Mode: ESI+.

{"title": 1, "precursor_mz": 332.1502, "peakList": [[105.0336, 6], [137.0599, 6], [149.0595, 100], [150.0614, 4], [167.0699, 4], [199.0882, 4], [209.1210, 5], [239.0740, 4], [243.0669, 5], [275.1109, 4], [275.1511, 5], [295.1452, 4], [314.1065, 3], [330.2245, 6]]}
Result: Best ion formula, uncertain: C18H22NO5+. Eluted at 141 s.
Fragment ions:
  105.0336 C7H5O+
  137.0599 C8H9O2+ (loss of C10H13NO3)
  149.0595 C9H9O2+ (loss of C9H13NO3)

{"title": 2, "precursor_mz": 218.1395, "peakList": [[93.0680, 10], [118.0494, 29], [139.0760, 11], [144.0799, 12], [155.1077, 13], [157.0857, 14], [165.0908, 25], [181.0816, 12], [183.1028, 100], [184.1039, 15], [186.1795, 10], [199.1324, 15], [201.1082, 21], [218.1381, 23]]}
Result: Composition C10H20NO4+; not identified further. Eluted at 124 s.

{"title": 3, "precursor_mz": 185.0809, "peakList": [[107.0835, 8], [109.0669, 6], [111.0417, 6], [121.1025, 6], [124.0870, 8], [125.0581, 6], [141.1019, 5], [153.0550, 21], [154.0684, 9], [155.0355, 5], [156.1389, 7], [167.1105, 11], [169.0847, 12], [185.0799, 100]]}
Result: Ion C9H13O4+, likely [M+H]+ of C9H12O4; structure open. Eluted at 125 s.

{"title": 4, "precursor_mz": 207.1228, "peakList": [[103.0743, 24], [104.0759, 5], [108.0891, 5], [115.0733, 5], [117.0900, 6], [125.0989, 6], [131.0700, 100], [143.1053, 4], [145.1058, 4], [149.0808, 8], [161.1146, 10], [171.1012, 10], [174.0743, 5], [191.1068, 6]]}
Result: Ion C9H19O5+, likely [M+H]+ of C9H18O5; structure open. This scan alone may not settle the call. Eluted at 139 s.
Fragment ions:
  103.0743 C5H11O2+ (loss of C4H8O3)
  117.0900 C6H13O2+ (loss of C3H6O3)
  131.0700 C6H11O3+ (loss of C3H8O2)
  149.0808 C6H13O4+ (loss of C3H6O)
  171.1012 C9H15O3+ (loss of 2 H2O)

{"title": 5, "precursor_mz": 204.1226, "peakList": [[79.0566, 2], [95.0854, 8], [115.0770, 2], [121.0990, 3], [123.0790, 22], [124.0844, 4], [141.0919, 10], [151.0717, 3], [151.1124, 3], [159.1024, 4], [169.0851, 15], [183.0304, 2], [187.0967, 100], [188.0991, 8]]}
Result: Ion C9H18NO4+, likely [M+NH4]+ of C9H14O4; structure open. This scan alone may not settle the call. Eluted at 147 s.
Fragment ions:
  95.0854 C7H11+ (loss of C2H7NO4)
  141.0919 C8H13O2+ (loss of CH5NO2)
  159.1024 C8H15O3+ (loss of CH3NO)
  169.0851 C9H13O3+ (loss of H2O + NH3)
  187.0967 C9H15O4+ (loss of NH3)

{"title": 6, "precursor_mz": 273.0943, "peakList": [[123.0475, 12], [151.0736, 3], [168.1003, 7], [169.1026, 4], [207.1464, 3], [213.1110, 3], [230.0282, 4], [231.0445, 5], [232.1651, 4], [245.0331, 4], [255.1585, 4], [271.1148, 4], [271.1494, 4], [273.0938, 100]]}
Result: Unknown. Eluted at 126 s.

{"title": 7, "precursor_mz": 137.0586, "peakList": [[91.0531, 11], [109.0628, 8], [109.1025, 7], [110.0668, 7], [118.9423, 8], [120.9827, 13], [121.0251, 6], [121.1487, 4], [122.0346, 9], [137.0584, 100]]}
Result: Best ion formula, uncertain: C8H9O2+. This scan alone may not settle the call. Eluted at 116 s.

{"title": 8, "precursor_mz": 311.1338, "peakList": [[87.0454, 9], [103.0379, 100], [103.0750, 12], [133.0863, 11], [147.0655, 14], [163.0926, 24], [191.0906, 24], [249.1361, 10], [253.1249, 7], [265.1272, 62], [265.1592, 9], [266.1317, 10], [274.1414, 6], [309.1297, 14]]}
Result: Best ion formula, uncertain: C12H23O9+. Eluted at 133 s.
Fragment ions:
  103.0379 C4H7O3+
  103.0750 C5H11O2+
  133.0863 C6H13O3+ (loss of C6H10O6)
  147.0655 C6H11O4+ (loss of C6H12O5)
  191.0906 C8H15O5+ (loss of C4H8O4)
  265.1272 C11H21O7+ (loss of CH2O2)

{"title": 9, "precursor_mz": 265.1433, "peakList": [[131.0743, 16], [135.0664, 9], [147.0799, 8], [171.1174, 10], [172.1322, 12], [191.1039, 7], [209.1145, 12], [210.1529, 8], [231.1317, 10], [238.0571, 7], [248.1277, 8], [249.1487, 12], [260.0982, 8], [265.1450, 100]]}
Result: Best ion formula, uncertain: C15H21O4+. Eluted at 158 s.

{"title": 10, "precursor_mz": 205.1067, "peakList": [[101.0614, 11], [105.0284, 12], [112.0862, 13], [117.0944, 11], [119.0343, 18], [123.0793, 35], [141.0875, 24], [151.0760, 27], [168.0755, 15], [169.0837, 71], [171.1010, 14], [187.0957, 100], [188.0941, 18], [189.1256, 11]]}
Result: Composition C9H17O5+; not identified further. This scan alone may not settle the call. Eluted at 122 s.

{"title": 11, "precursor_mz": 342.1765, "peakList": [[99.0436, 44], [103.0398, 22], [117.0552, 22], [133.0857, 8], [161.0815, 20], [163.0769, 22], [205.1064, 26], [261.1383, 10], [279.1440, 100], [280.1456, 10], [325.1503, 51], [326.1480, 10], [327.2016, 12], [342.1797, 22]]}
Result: Ion C13H28NO9+, likely [M+NH4]+ of C13H24O9; structure open. Eluted at 142 s.
Fragment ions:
  99.0436 C5H7O2+
  103.0398 C4H7O3+
  117.0552 C5H9O3+
  133.0857 C6H13O3+
  161.0815 C7H13O4+ (loss of C6H15NO5)
  205.1064 C9H17O5+ (loss of C4H11NO4)
  279.1440 C12H23O7+ (loss of CH5NO2)
  325.1503 C13H25O9+ (loss of NH3)

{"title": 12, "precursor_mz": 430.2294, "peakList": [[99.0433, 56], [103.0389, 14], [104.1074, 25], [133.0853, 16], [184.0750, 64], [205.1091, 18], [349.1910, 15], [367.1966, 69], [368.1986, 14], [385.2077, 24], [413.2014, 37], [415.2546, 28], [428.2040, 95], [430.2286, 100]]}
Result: Precursor loses NH3 to 413.2014, CH3NO to 385.2077. By mass alone: 104.1074 C5H14NO+, 103.0389 C4H7O3+. Eluted at 158 s.

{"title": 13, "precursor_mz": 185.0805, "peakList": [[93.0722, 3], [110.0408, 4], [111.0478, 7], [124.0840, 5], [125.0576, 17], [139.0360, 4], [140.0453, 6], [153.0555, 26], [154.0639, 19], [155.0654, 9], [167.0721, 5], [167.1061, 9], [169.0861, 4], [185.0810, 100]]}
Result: Composition C9H13O4+; not identified further. This scan alone may not settle the call. Eluted at 133 s.

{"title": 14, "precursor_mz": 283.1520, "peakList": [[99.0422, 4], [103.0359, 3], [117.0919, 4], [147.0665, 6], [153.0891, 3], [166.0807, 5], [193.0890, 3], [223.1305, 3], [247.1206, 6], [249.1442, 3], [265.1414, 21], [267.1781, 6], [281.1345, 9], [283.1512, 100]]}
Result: Best ion formula, uncertain: C15H23O5+. This scan alone may not settle the call. Eluted at 151 s.

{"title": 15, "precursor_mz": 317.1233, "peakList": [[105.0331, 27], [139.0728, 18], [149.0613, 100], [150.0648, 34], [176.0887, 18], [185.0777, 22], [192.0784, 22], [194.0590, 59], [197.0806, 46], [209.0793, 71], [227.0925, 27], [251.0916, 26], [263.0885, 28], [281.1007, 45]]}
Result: Best ion formula, uncertain: C14H21O8+. May be an in-source fragment. Eluted at 119 s.

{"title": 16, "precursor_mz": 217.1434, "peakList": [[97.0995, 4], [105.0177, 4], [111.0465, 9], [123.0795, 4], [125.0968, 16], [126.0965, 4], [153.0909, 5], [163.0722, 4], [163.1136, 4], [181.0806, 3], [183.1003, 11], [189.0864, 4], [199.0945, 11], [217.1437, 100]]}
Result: Ion C11H21O4+, likely [M+H]+ of C11H20O4; structure open. Eluted at 159 s.

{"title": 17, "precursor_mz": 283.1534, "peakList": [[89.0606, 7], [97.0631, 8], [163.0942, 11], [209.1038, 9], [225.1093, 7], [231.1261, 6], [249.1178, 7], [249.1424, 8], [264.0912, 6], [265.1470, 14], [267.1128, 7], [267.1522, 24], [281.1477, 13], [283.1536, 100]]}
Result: Best ion formula, uncertain: C15H23O5+. Eluted at 123 s.

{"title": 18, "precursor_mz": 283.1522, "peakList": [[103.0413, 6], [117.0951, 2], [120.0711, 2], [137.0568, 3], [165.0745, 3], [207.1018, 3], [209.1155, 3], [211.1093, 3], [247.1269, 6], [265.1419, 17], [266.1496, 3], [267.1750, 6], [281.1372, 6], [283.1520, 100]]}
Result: Best ion formula, uncertain: C15H23O5+. This scan alone may not settle the call. Eluted at 151 s.

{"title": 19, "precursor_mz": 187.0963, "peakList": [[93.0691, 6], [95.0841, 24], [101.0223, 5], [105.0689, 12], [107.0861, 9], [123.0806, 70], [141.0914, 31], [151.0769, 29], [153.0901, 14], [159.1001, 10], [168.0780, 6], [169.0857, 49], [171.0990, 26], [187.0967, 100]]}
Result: Ion C9H15O4+, likely [M+H]+ of C9H14O4; structure open. Eluted at 145 s.
Fragment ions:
  93.0691 C7H9+ (loss of C2H6O4)
  101.0223 C4H5O3+ (loss of C5H10O)
  105.0689 C8H9+ (loss of CH6O4)
  107.0861 C8H11+ (loss of CH4O4)
  123.0806 C8H11O+ (loss of CH2O2 + H2O)
  141.0914 C8H13O2+ (loss of CH2O2)
  169.0857 C9H13O3+ (loss of H2O)
  187.0967 C9H15O4+ precursor

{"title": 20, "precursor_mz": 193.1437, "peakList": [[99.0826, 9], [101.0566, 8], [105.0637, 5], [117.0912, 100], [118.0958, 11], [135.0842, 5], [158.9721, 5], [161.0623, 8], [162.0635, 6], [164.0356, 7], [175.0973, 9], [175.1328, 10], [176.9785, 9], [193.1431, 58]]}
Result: Best ion formula, uncertain: C9H21O4+. Eluted at 138 s.
Fragment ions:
  117.0912 C6H13O2+ (loss of C3H8O2)
  175.1328 C9H19O3+ (loss of H2O)
  193.1431 C9H21O4+ precursor

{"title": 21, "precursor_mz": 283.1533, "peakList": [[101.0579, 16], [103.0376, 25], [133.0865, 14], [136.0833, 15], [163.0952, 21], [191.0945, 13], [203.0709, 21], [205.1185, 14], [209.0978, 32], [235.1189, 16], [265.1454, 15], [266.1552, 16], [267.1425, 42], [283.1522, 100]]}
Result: Best ion formula, uncertain: C15H23O5+. Eluted at 128 s.

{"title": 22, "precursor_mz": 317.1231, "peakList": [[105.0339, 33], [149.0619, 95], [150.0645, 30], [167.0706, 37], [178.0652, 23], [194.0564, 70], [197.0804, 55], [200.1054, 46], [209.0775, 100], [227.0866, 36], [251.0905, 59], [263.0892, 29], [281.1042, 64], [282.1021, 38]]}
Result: Best ion formula, uncertain: C14H21O8+. This scan alone may not settle the call. Eluted at 126 s.

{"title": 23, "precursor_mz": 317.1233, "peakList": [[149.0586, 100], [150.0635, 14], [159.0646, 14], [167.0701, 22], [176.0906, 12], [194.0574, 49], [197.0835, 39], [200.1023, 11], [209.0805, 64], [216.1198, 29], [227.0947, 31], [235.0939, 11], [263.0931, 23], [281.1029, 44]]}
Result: Ion C14H21O8+, likely [M+H]+ of C14H20O8; structure open. Eluted at 122 s.
Fragment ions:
  149.0586 C9H9O2+ (loss of C5H12O6)
  159.0646 C7H11O4+ (loss of C7H10O4)
  167.0701 C9H11O3+ (loss of C5H10O5)
  194.0574 C10H10O4+•
  209.0805 C11H13O4+ (loss of C3H8O4)
  263.0931 C14H15O5+ (loss of 3 H2O)
  281.1029 C14H17O6+ (loss of 2 H2O)

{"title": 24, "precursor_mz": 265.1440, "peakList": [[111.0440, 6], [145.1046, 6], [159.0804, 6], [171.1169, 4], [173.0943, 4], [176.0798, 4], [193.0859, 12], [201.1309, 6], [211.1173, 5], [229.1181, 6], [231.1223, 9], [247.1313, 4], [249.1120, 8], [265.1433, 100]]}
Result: Ion C15H21O4+, likely [M+H]+ of C15H20O4; structure open. Eluted at 156 s.

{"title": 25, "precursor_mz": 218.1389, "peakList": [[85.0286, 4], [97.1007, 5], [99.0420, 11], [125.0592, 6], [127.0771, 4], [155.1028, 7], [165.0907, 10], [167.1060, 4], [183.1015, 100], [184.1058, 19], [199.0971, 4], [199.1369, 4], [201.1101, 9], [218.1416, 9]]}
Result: Ion C10H20NO4+, likely [M+NH4]+ of C10H16O4; structure open. This scan alone may not settle the call. Eluted at 116 s.
Ranked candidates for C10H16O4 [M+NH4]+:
  6,9-dioxo-decanoic acid, CC(=O)CCC(=O)CCCCC(=O)O: 0.29
  2-[1-(carboxymethyl)cyclohexyl]acetic acid, O=C(O)CC1(CC(=O)O)CCCCC1: 0.04
  other: 0.67
Fragment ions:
  97.1007 C7H13+ (loss of C3H7NO4)
  125.0592 C7H9O2+ (loss of C3H11NO2)
  165.0907 C10H13O2+ (loss of 2 H2O + NH3)
  183.1015 C10H15O3+ (loss of H2O + NH3)

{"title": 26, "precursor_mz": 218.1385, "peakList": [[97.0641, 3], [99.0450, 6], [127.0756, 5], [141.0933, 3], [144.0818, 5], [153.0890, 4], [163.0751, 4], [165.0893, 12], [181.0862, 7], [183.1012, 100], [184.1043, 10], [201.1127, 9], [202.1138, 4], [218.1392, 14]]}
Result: Ion C10H20NO4+, likely [M+NH4]+ of C10H16O4; structure open. This scan alone may not settle the call. Eluted at 117 s.
Ranked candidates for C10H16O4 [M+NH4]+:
  6,9-dioxo-decanoic acid, CC(=O)CCC(=O)CCCCC(=O)O: 0.21
  other: 0.79
Fragment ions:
  99.0450 C5H7O2+ (loss of C5H13NO2)
  127.0756 C7H11O2+ (loss of C3H9NO2)
  183.1012 C10H15O3+ (loss of H2O + NH3)
  201.1127 C10H17O4+ (loss of NH3)
  218.1392 C10H20NO4+ precursor

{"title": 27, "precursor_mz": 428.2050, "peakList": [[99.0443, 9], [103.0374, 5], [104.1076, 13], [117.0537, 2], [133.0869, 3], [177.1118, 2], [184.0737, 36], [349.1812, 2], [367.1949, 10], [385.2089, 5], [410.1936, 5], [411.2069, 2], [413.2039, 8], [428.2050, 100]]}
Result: A weak lead: LPC 9:1;O2, C17H34NO9P, [M+H]+. Eluted at 161 s.
Fragment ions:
  99.0443 C5H7O2+
  104.1076 C5H14NO+
  117.0537 C5H9O3+
  133.0869 C6H13O3+
  177.1118 C8H17O4+
  184.0737 C5H15NO4P+
  410.1936 C17H33NO8P+ (loss of H2O)
  428.2050 C17H35NO9P+ precursor

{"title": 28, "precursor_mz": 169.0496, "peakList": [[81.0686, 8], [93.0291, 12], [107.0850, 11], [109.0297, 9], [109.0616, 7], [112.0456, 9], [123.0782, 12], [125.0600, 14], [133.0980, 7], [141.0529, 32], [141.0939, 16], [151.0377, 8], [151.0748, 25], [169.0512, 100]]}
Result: Precursor loses CO2 to 125.0600, C2H4O2 to 109.0297. Eluted at 124 s.

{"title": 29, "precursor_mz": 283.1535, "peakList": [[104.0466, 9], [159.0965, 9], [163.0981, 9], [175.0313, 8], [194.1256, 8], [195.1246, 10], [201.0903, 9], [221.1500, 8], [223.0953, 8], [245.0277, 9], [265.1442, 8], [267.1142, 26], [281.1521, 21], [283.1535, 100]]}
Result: Best ion formula, uncertain: C15H23O5+. Eluted at 119 s.

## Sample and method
Acquired on: maXis
Run type: blank
Dataset: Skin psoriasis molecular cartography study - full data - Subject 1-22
